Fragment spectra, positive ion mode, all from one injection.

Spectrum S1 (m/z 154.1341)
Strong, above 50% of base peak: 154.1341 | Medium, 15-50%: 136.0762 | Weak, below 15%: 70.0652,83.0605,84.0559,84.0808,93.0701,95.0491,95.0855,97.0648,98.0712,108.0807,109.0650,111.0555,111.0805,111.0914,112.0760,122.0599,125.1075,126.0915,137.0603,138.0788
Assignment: Best ion formula, uncertain: C8H16N3+. Eluted at 2.1 min.

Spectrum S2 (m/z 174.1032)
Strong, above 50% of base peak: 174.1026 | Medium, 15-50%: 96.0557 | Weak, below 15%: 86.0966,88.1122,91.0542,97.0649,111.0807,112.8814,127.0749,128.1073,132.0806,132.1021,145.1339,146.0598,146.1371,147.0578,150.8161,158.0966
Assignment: C10H12N3+; most likely C10H11N3 as [M+H]+. No structure assigned. Eluted at 2.2 min.

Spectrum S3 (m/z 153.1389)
Strong, above 50% of base peak: 153.1389 [C9H17N2+ precursor] | Medium, 15-50%: 69.0451 [C3H5N2+ (C6H12 lost)],84.0558,111.0918 [C6H11N2+ (C3H6 lost)] | Weak, below 15%: 72.0813 [C4H10N+ (C5H7N lost)],81.0700 [C6H9+ (C3H8N2 lost)],83.0606 [C4H7N2+ (C5H10 lost)],84.0809 [C5H10N+ (C4H7N lost)],93.0701 [C7H9+ (C2H8N2 lost)],94.0288,94.0654 [C6H8N+ (C3H9N lost)],95.0494,95.0856 [C7H11+ (C2H6N2 lost)],97.0650,97.0761 [C5H9N2+ (C4H8 lost)],99.0554,108.0810 [C7H10N+ (C2H7N lost)],111.0806,112.0764,126.0914,127.1233 [C7H15N2+ (C2H2 lost)],136.0760
Assignment: Best ion formula, uncertain: C9H17N2+. This scan alone may not settle the call. Estimated probability 0.90. Eluted at 2.0 min.

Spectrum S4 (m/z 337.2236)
Strong, above 50% of base peak: 70.0655 [C4H8N+],183.1497 [C10H19N2O+] | Medium, 15-50%: 86.0966 [C5H12N+],127.0868 [C6H11N2O+],211.1447 [C11H19N2O2+],268.1660 [C13H22N3O3+ (C4H7N lost)] | Weak, below 15%: 72.0811 [C4H10N+],84.0808 [C5H10N+],86.0602 [C4H8NO+],101.0599 [C5H9O2+],120.0810 [C8H10N+],123.0805 [C8H11O+],129.1025 [C6H13N2O+],137.0714 [C7H9N2O+],143.1178 [C7H15N2O+],169.1335 [C9H17N2O+],171.0768 [C7H11N2O3+],181.0976 [C9H13N2O2+],184.1527,209.0924 [C10H13N2O3+],224.1389 [C11H18N3O2+],337.2231 [C17H29N4O3+ precursor]
Assignment: Best ion formula, uncertain: C17H29N4O3+. This ion alone may not settle the call. Estimated probability 0.78. Eluted at 2.2 min.

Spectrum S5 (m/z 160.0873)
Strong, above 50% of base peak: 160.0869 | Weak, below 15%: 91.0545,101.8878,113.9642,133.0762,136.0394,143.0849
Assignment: Likely inorganic or metal-containing ion. This scan alone may not settle the call. Estimated probability 0.78. Eluted at 2.1 min.

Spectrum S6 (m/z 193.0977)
Strong, above 50% of base peak: 82.0654 [C5H8N+],144.0659,193.0975 [C10H13N2O2+ precursor] | Medium, 15-50%: 94.0289 [C5H4NO+ (C5H9NO lost)] | Weak, below 15%: 55.0547 [C4H7+],70.0656 [C4H8N+],84.0812,98.0603 [C5H8NO+ (C5H5NO lost)],100.0757,126.0553 [C6H8NO2+ (C4H5N lost)],148.0761 [C9H10NO+ (CH3NO lost)],151.0866,165.1024 [C9H13N2O+ (CO lost)],174.0909,175.0866 [C10H11N2O+ (H2O lost)],176.0709 [C10H10NO2+ (NH3 lost)],176.1069
Assignment: Best ion formula, uncertain: C10H13N2O2+. Estimated probability 0.59. Eluted at 2.2 min.

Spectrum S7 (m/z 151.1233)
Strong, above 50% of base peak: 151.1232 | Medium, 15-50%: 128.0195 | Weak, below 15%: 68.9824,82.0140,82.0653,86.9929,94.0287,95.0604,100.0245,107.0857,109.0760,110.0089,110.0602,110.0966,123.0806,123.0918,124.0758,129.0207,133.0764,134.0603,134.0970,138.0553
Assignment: The ion is C9H15N2+. This scan alone may not settle the call. Eluted at 2.2 min.

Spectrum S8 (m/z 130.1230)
Strong, above 50% of base peak: 130.1230 [C7H16NO+ precursor] | Weak, below 15%: 50.9031,57.0703 [C4H9+ (C3H7NO lost)],60.0451 [C2H6NO+ (C5H10 lost)],69.0703 [C5H9+ (C2H7NO lost)],70.0655 [C4H8N+ (C3H8O lost)],72.0447 [C3H6NO+ (C4H10 lost)],74.0485,83.0856 [C6H11+ (CH5NO lost)],84.0447,84.0807 [C5H10N+ (C2H6O lost)],85.0649 [C5H9O+ (C2H7N lost)],88.9527,97.0069
Assignment: C7H16NO+; most likely C7H15NO as [M+H]+. No structure assigned. Estimated probability 0.88. Eluted at 2.2 min.

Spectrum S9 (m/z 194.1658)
Strong, above 50% of base peak: 111.0919 [C6H11N2+ (C5H9N lost)],194.1659 [C11H20N3+ precursor] | Medium, 15-50%: 84.0810 [C5H10N+] | Weak, below 15%: 69.0339,70.0655 [C4H8N+],72.0811 [C4H10N+],94.0653 [C6H8N+],96.0444,98.0602,124.0395,125.1077 [C7H13N2+ (C4H7N lost)],126.0555,135.0446,136.0762,149.0709,149.1077 [C9H13N2+ (C2H7N lost)],150.0917,167.1178,176.1077,177.0659,177.1030,178.0865
Assignment: Best ion formula, uncertain: C11H20N3+. Estimated probability 0.75. Eluted at 2.0 min.

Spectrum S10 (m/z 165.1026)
Strong, above 50% of base peak: 165.1026 [C9H13N2O+ precursor] | Weak, below 15%: 68.0498 [C4H6N+ (C5H7NO lost)],70.0655 [C4H8N+ (C5H5NO lost)],82.0653 [C5H8N+ (C4H5NO lost)],84.9599,102.9704,108.0807 [C7H10N+ (C2H3NO lost)],109.0763 [C6H9N2+ (C3H4O lost)],111.0557 [C5H7N2O+ (C4H6 lost)],120.0811 [C8H10N+ (CH3NO lost)],123.0919 [C7H11N2+ (C2H2O lost)],124.0762 [C7H10NO+ (C2H3N lost)],124.1125,125.9866,137.1077 [C8H13N2+ (CO lost)],138.0916 [C8H12NO+ (HCN lost)],148.0760 [C9H10NO+ (NH3 lost)],148.1120,150.0916
Assignment: Best ion formula, uncertain: C9H13N2O+. Estimated probability 0.67. Eluted at 2.2 min.

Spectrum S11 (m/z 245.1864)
Strong, above 50% of base peak: 86.0966 [C5H12N+] | Medium, 15-50%: 169.0861 | Weak, below 15%: 70.0655 [C4H8N+],72.0811 [C4H10N+],84.0446 [C4H6NO+],85.0478,87.1000,101.0598 [C5H9O2+],109.0652 [C7H9O+],123.0809 [C8H11O+],132.1022 [C6H14NO2+],133.1055,145.1342 [C7H17N2O+],198.1321,227.1168
Assignment: Tentatively Leucylleucine, CC(C)CC(N)C(=O)NC(CC(C)C)C(=O)O or a related isomer (C12H24N2O3, [M+H]+). Class: Carboxylic acids and derivatives. Estimated probability 0.65. Eluted at 2.3 min.

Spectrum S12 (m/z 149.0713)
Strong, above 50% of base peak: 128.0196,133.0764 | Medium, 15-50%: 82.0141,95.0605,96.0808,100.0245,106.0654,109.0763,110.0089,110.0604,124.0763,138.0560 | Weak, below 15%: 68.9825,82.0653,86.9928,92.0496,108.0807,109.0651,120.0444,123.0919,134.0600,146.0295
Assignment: The ion is C8H9N2O+. This scan alone may not settle the call. Some main peaks are unassigned, so the spectrum may be mixed. Eluted at 2.0 min.

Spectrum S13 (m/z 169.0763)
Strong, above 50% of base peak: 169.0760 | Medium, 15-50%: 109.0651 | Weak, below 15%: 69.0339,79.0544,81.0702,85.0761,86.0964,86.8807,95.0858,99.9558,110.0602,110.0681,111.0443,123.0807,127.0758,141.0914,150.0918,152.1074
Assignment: Low-mass fragments fit 81.0702 C6H9+, 79.0544 C6H7+. No formula scored well. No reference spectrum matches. Eluted at 2.3 min.

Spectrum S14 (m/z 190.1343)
Strong, above 50% of base peak: 190.1345 [C11H16N3+ precursor] | Medium, 15-50%: 70.0655 [C4H8N+],123.0920 [C7H11N2+ (C4H5N lost)] | Weak, below 15%: 84.0811 [C5H10N+],86.0602,86.0964 [C5H12N+],94.0650 [C6H8N+ (C5H8N2 lost)],108.0817 [C7H10N+ (C4H6N2 lost)],109.0762 [C6H9N2+ (C5H7N lost)],120.0810 [C8H10N+ (C3H6N2 lost)],126.0998,127.0754,129.0913,144.1023,146.0967 [C10H12N+ (CH4N2 lost)],147.0919 [C9H11N2+ (C2H5N lost)],155.0705,163.0862,163.1239 [C10H15N2+ (HCN lost)],172.1122,173.0708,173.1073 [C11H13N2+ (NH3 lost)]
Assignment: C11H16N3+; most likely C11H15N3 as [M+H]+. No structure assigned. This scan alone may not settle the call. Estimated probability 0.71. Eluted at 2.1 min.

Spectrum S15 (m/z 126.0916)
Strong, above 50% of base peak: 58.0293 [C2H4NO+ (C5H8 lost)],69.0704 [C5H9+ (C2H3NO lost)],71.0860 [C5H11+ (C2HNO lost)],72.0447 [C3H6NO+ (C4H6 lost)],86.0966 | Medium, 15-50%: 57.0704 [C4H9+ (C3H3NO lost)],86.0602 [C4H8NO+ (C3H4 lost)] | Weak, below 15%: 55.0183 [C3H3O+ (C4H9N lost)],55.0548 [C4H7+ (C3H5NO lost)],57.0128,58.0735,68.0500 [C4H6N+ (C3H6O lost)],68.9826,82.0136,109.0839,117.8784
Assignment: Best ion formula, uncertain: C7H12NO+. Estimated probability 0.80. Eluted at 2.2 min.

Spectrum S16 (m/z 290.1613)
Strong, above 50% of base peak: 169.0863 [C9H13O3+] | Medium, 15-50%: 70.0656,101.0599 [C5H9O2+],127.0758 [C7H11O2+],139.1121 [C9H15O+],167.1070 [C10H15O2+] | Weak, below 15%: 84.0810,86.0965,109.0648 [C7H9O+],111.0444 [C6H7O2+],120.0809,121.1018 [C9H13+],123.0811 [C8H11O+],123.1169 [C9H15+],127.0849,136.0760,137.0710,157.1221 [C9H17O2+],181.1222 [C11H17O2+],185.1179 [C10H17O3+],227.1276 [C12H19O4+ (CH5NO2 lost)],273.1678
Assignment: C13H24NO6+; most likely C13H20O6 as [M+NH4]+. No structure assigned. Estimated probability 0.89. Eluted at 2.1 min.
Structure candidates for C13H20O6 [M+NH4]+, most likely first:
- 6,8-dioxotridecanedioic acid, O=C(O)CCCCC(=O)CC(=O)CCCCC(=O)O, p=5%
- CCC1CC(=O)OC(C)CC(=O)OC(C)CC(=O)O1, p=3%
- CC(C)(CC(=O)CC(=O)CC(C)(C)C(=O)O)C(=O)O (in silico), p=3%
- other, p=89%

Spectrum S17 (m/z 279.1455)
Strong, above 50% of base peak: 115.0869 [C5H11N2O+] | Medium, 15-50%: 70.0655 [C4H8N+],97.0649 [C6H9O+],108.0447 [C6H6NO+],115.0756 [C6H11O2+],165.0661 [C8H9N2O2+] | Weak, below 15%: 57.0339,69.0702 [C5H9+],94.0652 [C6H8N+],101.0599 [C5H9O2+],123.0806 [C8H11O+],125.0601 [C7H9O2+],129.1025 [C6H13N2O+],137.0716 [C7H9N2O+],149.0237,153.0659,169.0858 [C9H13O3+]
Assignment: C13H19N4O3+; most likely C13H18N4O3 as [M+H]+. No structure assigned. Class: Carboxylic acids and derivatives. Estimated probability 0.81. Eluted at 2.1 min.
Structure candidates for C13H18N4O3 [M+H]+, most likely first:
- Cn1cccc1C(=O)NCC(=O)N1CCCC1C(N)=O (in silico), p=17%
- other, p=83%

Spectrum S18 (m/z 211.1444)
Strong, above 50% of base peak: 105.0338 [C7H5O+],149.0600,193.0977,211.1445 [C11H19N2O2+ precursor] | Medium, 15-50%: 70.0655 [C4H8N+],86.0965 [C5H12N+],98.0965 [C6H12N+],109.0650 [C7H9O+],138.0554 [C7H8NO2+ (C4H11N lost)],150.0917 [C9H12NO+ (C2H7NO lost)],152.1073 [C9H14NO+ (C2H5NO lost)],165.1025 [C9H13N2O+ (C2H6O lost)],166.0863 [C9H12NO2+ (C2H7N lost)],193.1344 [C11H17N2O+ (H2O lost)],194.0813,194.1173 [C11H16NO2+ (NH3 lost)] | Weak, below 15%: 110.0603 [C6H8NO+],138.0917 [C8H12NO+ (C3H7NO lost)],151.0868 [C8H11N2O+ (C3H8O lost)],152.0713 [C8H10NO2+ (C3H9N lost)],166.1231 [C10H16NO+ (CH3NO lost)],169.1339 [C9H17N2O+ (C2H2O lost)]
Assignment: C11H19N2O2+; most likely C11H18N2O2 as [M+H]+. No structure assigned. Estimated probability 0.77. Eluted at 2.2 min.

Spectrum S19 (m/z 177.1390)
Strong, above 50% of base peak: 148.1124 [C10H14N+ (CH3N lost)] | Medium, 15-50%: 70.0656 [C4H8N+],110.0968 [C7H12N+ (C4H5N lost)],122.0968 [C8H12N+ (C3H5N lost)] | Weak, below 15%: 68.0496 [C4H6N+],84.0445,84.0808 [C5H10N+ (C6H7N lost)],105.0336,109.0762 [C6H9N2+ (C5H8 lost)],120.0811 [C8H10N+ (C3H7N lost)],134.0605,136.0757,136.1122 [C9H14N+ (C2H3N lost)],137.0967,138.0916,143.0860,151.0869,161.0708,161.1075 [C10H13N2+ (CH4 lost)],162.0549,162.0915,162.1277
Assignment: Best ion formula, uncertain: C11H17N2+. Estimated probability 0.75. Eluted at 2.1 min.

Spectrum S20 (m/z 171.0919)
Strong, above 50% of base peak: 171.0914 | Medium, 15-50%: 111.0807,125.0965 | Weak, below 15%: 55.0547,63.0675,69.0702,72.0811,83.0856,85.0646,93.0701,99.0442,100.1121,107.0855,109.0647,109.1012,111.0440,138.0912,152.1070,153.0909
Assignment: Low-mass fragments fit 109.1012 C8H13+, 107.0855 C8H11+, 93.0701 C7H9+, 83.0856 C6H11+, 69.0702 C5H9+. No formula scored well. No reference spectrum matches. Eluted at 2.2 min.

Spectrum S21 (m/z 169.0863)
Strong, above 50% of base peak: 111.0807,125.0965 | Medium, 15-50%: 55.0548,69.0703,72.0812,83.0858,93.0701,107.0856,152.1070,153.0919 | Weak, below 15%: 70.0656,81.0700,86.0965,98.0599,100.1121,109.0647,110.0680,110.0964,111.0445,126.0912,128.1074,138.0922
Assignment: Neutral losses: CO2 to 125.0965, C3H2O3 to 83.0858. Low-mass fragments fit 125.0965 C8H13O+, 111.0807 C7H11O+, 111.0445 C6H7O2+, 109.0647 C7H9O+, 107.0856 C8H11+, 98.0599 C5H8NO+, 93.0701 C7H9+, 83.0858 C6H11+, 81.0700 C6H9+, 69.0703 C5H9+. No formula scored well. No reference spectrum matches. Eluted at 2.1 min.

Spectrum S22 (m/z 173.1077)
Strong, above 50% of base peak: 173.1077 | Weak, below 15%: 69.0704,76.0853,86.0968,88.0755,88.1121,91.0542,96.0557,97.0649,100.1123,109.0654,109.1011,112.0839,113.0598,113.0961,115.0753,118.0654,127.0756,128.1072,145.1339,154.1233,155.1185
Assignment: The ion is C11H13N2+. This scan alone may not settle the call. Eluted at 2.2 min.

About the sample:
Organism or sample type: Homo sapiens
Acquired on: Q Exactive
Study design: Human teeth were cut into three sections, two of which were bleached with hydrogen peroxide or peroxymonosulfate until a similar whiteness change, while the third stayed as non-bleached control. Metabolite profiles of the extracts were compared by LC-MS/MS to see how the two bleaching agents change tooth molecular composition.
Treatment: hydrogen peroxide bleaching
Method: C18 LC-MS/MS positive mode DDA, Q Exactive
Material: tooth crown (enamel and dentin)
Project: phase 3 300 human teeth samples
Keywords: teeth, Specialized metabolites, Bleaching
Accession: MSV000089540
